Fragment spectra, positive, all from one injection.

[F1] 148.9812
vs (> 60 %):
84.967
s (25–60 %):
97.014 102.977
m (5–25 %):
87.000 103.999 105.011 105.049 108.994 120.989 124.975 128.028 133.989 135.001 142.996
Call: Likely inorganic or metal-containing ion. This scan alone may not settle the call. RT 1.0 min.

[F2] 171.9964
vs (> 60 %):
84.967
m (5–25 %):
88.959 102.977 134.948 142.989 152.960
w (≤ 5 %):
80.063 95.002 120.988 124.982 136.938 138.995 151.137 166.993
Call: Likely inorganic or metal-containing ion. RT 1.0 min.

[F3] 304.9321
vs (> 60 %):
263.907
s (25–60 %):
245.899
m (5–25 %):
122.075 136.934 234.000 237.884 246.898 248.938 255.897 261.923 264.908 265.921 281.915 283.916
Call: Likely inorganic or metal-containing ion. This scan alone may not settle the call. RT 1.1 min.

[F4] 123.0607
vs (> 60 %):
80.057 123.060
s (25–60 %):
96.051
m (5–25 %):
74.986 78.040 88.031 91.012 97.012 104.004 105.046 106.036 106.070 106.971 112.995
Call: Precursor loses HCN to 96.051, CH3NO to 78.040. RT 1.1 min.

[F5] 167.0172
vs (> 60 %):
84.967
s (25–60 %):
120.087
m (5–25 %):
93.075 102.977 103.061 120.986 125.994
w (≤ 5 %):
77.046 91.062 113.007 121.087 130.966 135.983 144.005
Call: Likely inorganic or metal-containing ion. This scan alone may not settle the call. RT 1.2 min.

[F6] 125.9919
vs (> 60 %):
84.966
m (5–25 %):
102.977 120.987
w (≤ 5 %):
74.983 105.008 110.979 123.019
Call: Likely inorganic or metal-containing ion. RT 1.2 min.

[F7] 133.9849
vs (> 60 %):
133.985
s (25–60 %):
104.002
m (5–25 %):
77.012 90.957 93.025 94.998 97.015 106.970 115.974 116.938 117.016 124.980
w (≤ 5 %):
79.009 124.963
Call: Precursor loses H2O to 115.974. RT 1.3 min.

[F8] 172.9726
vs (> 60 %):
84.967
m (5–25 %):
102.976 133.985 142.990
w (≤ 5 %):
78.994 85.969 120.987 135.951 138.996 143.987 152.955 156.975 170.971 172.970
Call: Likely inorganic or metal-containing ion. RT 1.3 min.

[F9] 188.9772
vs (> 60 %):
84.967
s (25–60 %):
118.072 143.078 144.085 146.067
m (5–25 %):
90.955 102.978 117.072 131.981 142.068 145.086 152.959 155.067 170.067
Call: Precursor loses C3H2O3 to 102.978. RT 1.4 min.

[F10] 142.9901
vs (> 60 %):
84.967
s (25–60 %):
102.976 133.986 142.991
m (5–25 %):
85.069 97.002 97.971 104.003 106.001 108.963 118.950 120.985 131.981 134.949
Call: Likely inorganic or metal-containing ion. RT 1.4 min.

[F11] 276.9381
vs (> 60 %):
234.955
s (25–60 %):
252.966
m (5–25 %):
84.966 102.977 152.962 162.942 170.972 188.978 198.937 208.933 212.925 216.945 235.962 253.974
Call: Likely inorganic or metal-containing ion. This scan alone may not settle the call. RT 1.5 min.

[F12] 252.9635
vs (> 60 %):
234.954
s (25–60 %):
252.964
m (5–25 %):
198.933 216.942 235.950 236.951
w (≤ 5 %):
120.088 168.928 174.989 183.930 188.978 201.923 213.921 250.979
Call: Likely inorganic or metal-containing ion. RT 1.5 min.

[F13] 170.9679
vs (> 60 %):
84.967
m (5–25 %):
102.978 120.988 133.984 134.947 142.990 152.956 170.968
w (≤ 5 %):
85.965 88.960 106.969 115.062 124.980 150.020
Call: Likely inorganic or metal-containing ion. RT 1.5 min.

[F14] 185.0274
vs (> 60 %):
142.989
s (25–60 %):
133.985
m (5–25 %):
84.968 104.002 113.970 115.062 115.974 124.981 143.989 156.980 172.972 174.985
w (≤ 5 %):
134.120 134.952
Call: Likely inorganic or metal-containing ion. RT 1.6 min.

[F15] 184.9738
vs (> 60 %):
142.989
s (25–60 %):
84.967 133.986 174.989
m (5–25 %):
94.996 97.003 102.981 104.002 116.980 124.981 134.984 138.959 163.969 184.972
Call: Likely inorganic or metal-containing ion. RT 1.6 min.

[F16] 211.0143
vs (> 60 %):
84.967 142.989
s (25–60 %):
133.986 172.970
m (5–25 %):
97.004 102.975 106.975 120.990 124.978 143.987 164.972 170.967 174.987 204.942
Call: Likely inorganic or metal-containing ion. RT 1.6 min.

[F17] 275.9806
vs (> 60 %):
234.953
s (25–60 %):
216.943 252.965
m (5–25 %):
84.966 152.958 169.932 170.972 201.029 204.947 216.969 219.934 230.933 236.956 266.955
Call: Likely inorganic or metal-containing ion. This scan alone may not settle the call. RT 1.6 min.

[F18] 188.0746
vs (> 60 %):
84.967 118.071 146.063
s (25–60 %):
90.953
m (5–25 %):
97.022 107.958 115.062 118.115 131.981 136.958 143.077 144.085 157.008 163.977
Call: Precursor loses CO2 to 144.085. RT 1.7 min.

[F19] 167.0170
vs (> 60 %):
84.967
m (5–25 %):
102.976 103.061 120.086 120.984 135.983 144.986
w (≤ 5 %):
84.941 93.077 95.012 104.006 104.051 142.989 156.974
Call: Likely inorganic or metal-containing ion. This scan alone may not settle the call. RT 1.7 min.

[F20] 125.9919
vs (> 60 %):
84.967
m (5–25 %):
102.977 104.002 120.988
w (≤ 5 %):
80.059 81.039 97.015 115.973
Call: Likely inorganic or metal-containing ion. RT 1.7 min.

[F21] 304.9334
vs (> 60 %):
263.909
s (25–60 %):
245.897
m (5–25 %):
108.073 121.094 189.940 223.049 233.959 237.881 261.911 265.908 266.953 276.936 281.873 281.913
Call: Likely inorganic or metal-containing ion. This scan alone may not settle the call. RT 1.8 min.

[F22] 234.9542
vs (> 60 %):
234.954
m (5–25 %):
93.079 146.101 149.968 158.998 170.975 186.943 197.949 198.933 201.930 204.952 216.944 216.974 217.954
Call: Precursor loses H2O to 216.944, 2 H2O to 198.933. RT 1.8 min.

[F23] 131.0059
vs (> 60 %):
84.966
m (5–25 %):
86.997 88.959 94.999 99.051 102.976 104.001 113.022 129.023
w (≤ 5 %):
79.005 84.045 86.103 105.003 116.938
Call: Precursor loses C2H4 to 102.976, C3H6 to 88.959. RT 1.8 min.

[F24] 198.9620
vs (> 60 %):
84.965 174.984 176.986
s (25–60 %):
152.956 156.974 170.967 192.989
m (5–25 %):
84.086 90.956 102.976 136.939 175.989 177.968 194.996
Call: Precursor loses CO to 170.967, CH2O2 to 152.956. RT 1.9 min.

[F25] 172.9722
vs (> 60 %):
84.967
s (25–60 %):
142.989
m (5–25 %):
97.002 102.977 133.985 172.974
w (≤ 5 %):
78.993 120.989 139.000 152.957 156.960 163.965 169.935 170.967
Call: Likely inorganic or metal-containing ion. RT 1.9 min.

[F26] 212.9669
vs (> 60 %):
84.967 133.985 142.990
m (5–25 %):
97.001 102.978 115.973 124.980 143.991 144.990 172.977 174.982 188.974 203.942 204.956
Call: Likely inorganic or metal-containing ion. RT 1.9 min.

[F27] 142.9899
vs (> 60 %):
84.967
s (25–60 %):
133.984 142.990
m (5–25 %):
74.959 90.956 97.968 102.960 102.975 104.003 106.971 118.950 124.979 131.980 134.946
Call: Likely inorganic or metal-containing ion. RT 1.9 min.

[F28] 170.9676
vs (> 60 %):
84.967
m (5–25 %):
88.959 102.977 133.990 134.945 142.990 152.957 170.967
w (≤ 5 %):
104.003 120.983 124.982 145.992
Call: Likely inorganic or metal-containing ion. RT 2.0 min.

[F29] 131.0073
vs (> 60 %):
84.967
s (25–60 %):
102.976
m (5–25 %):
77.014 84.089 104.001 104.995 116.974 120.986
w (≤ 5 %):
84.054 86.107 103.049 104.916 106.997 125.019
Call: Likely inorganic or metal-containing ion. This scan alone may not settle the call. RT 2.0 min.

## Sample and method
Species: Mus musculus
Acquired on: impact
Time: 8 weeks post-infection
Extract: aqueous (50% methanol)
Material: ear tissue, lesion site or matched center
Treatment: uninfected control
Data set: Leishmania major ear infection Apr 2017
